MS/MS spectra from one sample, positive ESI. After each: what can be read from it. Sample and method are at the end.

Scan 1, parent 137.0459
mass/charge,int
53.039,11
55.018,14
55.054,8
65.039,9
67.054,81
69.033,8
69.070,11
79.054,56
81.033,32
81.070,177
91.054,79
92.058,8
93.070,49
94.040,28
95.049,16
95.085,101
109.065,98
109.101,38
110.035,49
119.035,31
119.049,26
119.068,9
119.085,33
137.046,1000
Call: Ion formula C5H5N4O+; adduct and structure open. RT 99 s.

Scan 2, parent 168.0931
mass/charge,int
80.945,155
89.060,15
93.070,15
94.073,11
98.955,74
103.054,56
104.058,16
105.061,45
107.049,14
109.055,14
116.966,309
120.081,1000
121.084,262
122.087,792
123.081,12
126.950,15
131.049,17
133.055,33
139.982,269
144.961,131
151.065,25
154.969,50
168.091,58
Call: Neutral losses: CH2O2 to 122.087. Fragments with one fitting formula: 103.054 C8H7+. RT 101 s.

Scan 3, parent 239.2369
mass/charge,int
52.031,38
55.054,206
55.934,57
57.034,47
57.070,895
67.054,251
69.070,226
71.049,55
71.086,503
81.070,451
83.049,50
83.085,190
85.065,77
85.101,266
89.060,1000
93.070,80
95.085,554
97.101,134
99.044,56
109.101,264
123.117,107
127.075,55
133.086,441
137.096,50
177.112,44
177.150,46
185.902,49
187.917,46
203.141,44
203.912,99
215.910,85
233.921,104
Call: Ion formula C16H31O+; adduct and structure open. Class: Fatty Acyls. RT 105 s.
Assigned peaks: m/z 55.054 C4H7+ loss of C12H24O | m/z 57.034 C3H5O+ loss of C13H26 | m/z 57.070 C4H9+ loss of C12H22O | m/z 67.054 C5H7+ loss of C11H24O | m/z 69.070 C5H9+ loss of C11H22O | m/z 71.049 C4H7O+ loss of C12H24 | m/z 71.086 C5H11+ loss of C11H20O | m/z 81.070 C6H9+ loss of C10H22O | m/z 83.049 C5H7O+ loss of C11H24 | m/z 83.085 C6H11+ loss of C10H20O | m/z 85.065 C5H9O+ loss of C11H22 | m/z 85.101 C6H13+ loss of C10H18O | m/z 93.070 C7H9+ loss of C9H22O | m/z 95.085 C7H11+ loss of C9H20O | m/z 97.101 C7H13+ loss of C9H18O | m/z 109.101 C8H13+ loss of C8H18O | m/z 123.117 C9H15+ loss of C7H16O

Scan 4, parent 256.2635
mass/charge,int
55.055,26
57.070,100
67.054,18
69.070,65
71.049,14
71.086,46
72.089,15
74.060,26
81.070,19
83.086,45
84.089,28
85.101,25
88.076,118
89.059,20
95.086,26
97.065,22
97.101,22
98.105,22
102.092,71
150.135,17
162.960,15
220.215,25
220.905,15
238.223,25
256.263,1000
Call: [M+H]+ of C16H33NO; a weak lead is Palmitamide, CCCCCCCCCCCCCCCC(N)=O or something close to it. RT 108 s.
Assigned peaks: m/z 55.055 C4H7+ | m/z 57.070 C4H9+ loss of C12H25NO | m/z 67.054 C5H7+ loss of C11H27NO | m/z 69.070 C5H9+ loss of C11H25NO | m/z 71.049 C4H7O+ loss of C12H27N | m/z 71.086 C5H11+ loss of C11H23NO | m/z 74.060 C3H8NO+ loss of C13H26 | m/z 81.070 C6H9+ loss of C10H25NO | m/z 83.086 C6H11+ loss of C10H23NO | m/z 85.101 C6H13+ loss of C10H21NO | m/z 88.076 C4H10NO+ loss of C12H24 | m/z 95.086 C7H11+ loss of C9H23NO | m/z 97.065 C6H9O+ loss of C10H25N | m/z 97.101 C7H13+ loss of C9H21NO | m/z 102.092 C5H12NO+ loss of C11H22 | m/z 256.263 C16H34NO+ precursor
Ranked candidates for C16H33NO [M+H]+: Palmitamide, CCCCCCCCCCCCCCCC(N)=O, p=0.57 | something else, p=0.43

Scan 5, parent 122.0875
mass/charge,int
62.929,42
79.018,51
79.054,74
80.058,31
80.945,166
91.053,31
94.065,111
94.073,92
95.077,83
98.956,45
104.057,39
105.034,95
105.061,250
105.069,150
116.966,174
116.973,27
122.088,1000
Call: Neutral losses: NH3 to 105.061, HCN to 95.077. RT 109 s.

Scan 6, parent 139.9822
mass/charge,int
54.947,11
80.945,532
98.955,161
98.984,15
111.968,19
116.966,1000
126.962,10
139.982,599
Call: Reads as inorganic or metal-containing ion. RT 109 s.

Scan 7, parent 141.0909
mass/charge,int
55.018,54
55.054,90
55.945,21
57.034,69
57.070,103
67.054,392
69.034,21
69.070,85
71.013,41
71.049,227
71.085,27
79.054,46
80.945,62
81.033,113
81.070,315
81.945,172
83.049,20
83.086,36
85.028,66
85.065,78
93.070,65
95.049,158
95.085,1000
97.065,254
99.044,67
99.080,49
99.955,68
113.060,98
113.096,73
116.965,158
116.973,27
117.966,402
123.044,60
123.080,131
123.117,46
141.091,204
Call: C8H13O2+; most likely C8H12O2 as [M+H]+. No structure assigned. RT 112 s.
Assigned peaks: m/z 55.018 C3H3O+ loss of C5H10O | m/z 55.054 C4H7+ loss of C4H6O2 | m/z 57.034 C3H5O+ loss of C5H8O | m/z 57.070 C4H9+ loss of C4H4O2 | m/z 67.054 C5H7+ loss of C3H6O2 | m/z 69.070 C5H9+ loss of C3H4O2 | m/z 71.013 C3H3O2+ loss of C5H10 | m/z 71.049 C4H7O+ loss of C4H6O | m/z 79.054 C6H7+ loss of C2H6O2 | m/z 81.033 C5H5O+ loss of C3H8O | m/z 81.070 C6H9+ loss of C2H4O2 | m/z 85.028 C4H5O2+ loss of C4H8 | m/z 85.065 C5H9O+ loss of C3H4O | m/z 93.070 C7H9+ loss of CH4O2 | m/z 95.049 C6H7O+ loss of C2H6O | m/z 95.085 C7H11+ loss of CH2O2 | m/z 97.065 C6H9O+ loss of C2H4O | m/z 99.044 C5H7O2+ loss of C3H6 | m/z 99.080 C6H11O+ loss of C2H2O | m/z 113.060 C6H9O2+ loss of C2H4 | m/z 113.096 C7H13O+ loss of CO | m/z 123.080 C8H11O+ loss of H2O | m/z 141.091 C8H13O2+ precursor
Ranked candidates for C8H14O3 [M+H-H2O]+: 2-Oxooctanoic acid, CCCCCCC(=O)C(=O)O, p=0.10 | 4-keto-n-caprylic acid, CCCCC(=O)CCC(=O)O, p=0.04 | something else, p=0.86

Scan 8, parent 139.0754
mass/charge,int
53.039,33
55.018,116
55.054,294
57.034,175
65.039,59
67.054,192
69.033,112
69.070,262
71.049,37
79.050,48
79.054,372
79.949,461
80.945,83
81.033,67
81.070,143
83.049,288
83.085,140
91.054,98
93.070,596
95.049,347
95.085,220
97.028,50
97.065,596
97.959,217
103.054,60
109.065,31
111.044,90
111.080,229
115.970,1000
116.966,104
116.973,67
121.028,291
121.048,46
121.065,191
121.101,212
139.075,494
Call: Ion formula C8H11O2+; adduct and structure open. RT 114 s.
Assigned peaks: m/z 55.018 C3H3O+ loss of C5H8O | m/z 55.054 C4H7+ loss of C4H4O2 | m/z 57.034 C3H5O+ loss of C5H6O | m/z 65.039 C5H5+ loss of C3H6O2 | m/z 67.054 C5H7+ loss of C3H4O2 | m/z 69.033 C4H5O+ loss of C4H6O | m/z 69.070 C5H9+ loss of C3H2O2 | m/z 79.054 C6H7+ loss of C2H4O2 | m/z 81.033 C5H5O+ loss of C3H6O | m/z 81.070 C6H9+ loss of C2H2O2 | m/z 83.049 C5H7O+ loss of C3H4O | m/z 83.085 C6H11+ loss of C2O2 | m/z 91.054 C7H7+ loss of CH4O2 | m/z 93.070 C7H9+ loss of CH2O2 | m/z 95.049 C6H7O+ loss of C2H4O | m/z 95.085 C7H11+ loss of CO2 | m/z 97.028 C5H5O2+ loss of C3H6 | m/z 97.065 C6H9O+ loss of C2H2O | m/z 103.054 C8H7+ loss of 2 H2O | m/z 111.044 C6H7O2+ loss of C2H4 | m/z 111.080 C7H11O+ loss of CO | m/z 121.065 C8H9O+ loss of H2O | m/z 139.075 C8H11O2+ precursor

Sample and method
Species: Mus musculus
Instrument: Q Exactive
Data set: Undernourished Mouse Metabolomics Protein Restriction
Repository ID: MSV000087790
